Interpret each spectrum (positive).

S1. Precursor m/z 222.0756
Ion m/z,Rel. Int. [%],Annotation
89.0382,14,C7H5+
106.0662,10,
107.0500,13,C7H7O+
116.0493,57,C8H6N+
117.0554,12,
134.0599,75,C8H8NO+ (C3H4O3 lost)
144.0456,74,
145.0473,13,
162.0551,100,C9H8NO2+ (C2H4O2 lost)
163.0575,12,
-> Ion formula probably C11H12NO4+. This scan alone may not settle the call. Elutes at 208 s.

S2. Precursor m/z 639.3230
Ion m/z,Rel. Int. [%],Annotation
116.0714,37,C5H10NO2+
120.0809,27,C8H10N+
263.1373,100,
264.1393,24,
265.1530,69,
279.1319,30,
293.1492,72,C15H21N2O4+
295.1646,97,C15H23N2O4+
313.1748,34,C15H25N2O5+
323.1603,57,C16H23N2O5+
-> Ion formula probably C30H47N4O11+. Elutes at 210 s.
Possible structures for C30H46N4O11 [M+H]+ (probability): CC(C)CC(NC(=O)C(NCC(=O)C(O)C(O)C(O)CO)C(C)O)C(=O)NC(Cc1ccccc1)C(=O)N1CCCC1C(=O)O (in silico): 14%; none of these: 86%

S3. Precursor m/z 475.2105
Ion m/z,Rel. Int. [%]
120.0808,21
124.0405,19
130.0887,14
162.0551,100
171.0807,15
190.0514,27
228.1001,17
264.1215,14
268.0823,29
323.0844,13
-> By mass alone: 120.0808 C8H10N+. No confident formula. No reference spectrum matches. Elutes at 211 s.

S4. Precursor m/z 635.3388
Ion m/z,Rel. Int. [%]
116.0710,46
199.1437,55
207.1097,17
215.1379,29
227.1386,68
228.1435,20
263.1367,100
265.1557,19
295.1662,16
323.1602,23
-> By mass alone: 116.0710 C5H10NO2+. No confident formula. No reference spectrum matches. Elutes at 213 s.

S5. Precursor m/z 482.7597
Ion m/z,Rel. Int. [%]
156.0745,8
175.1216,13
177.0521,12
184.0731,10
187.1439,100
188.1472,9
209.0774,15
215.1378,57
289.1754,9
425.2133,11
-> No confident formula. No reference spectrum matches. Elutes at 214 s.

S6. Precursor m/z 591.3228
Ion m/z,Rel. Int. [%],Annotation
204.0854,34,
229.1542,34,C11H21N2O3+
251.1371,36,
279.1352,53,C17H17N3O+•
281.1488,80,C14H21N2O4+
299.1581,100,
309.1414,45,
317.1693,53,C14H25N2O6+
327.1540,47,C15H23N2O6+
345.1651,41,C15H25N2O7+
-> Ion C26H47N4O11+, likely [M+H]+ of C26H46N4O11; structure open. Elutes at 214 s.

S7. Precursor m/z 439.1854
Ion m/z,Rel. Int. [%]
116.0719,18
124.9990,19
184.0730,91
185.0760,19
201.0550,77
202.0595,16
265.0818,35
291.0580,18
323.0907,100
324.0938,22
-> No confident formula. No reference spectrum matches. Elutes at 215 s.

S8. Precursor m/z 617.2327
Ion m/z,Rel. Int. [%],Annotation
145.0286,11,C9H5O2+
162.0543,9,C9H8NO2+
177.0544,100,C10H9O3+
178.0591,14,
180.1041,5,
263.1326,4,
437.2014,4,
-> Ion formula probably C30H37N2O12+. Elutes at 215 s.

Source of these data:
Sample origin: Mus musculus
Mass spectrometer: maXis
Preparation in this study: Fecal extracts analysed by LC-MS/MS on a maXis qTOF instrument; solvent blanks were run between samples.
Sample metadata: time: 48 hours; method: maXis qTOF, LC-MS/MS; material: feces; treatment: antibiotics (ampicillin, vancomycin, neomycin, metronidazole) and bile acid gavage
Study: Antibiotic Mice Gavage Fecal Longitudinal Study
Tags: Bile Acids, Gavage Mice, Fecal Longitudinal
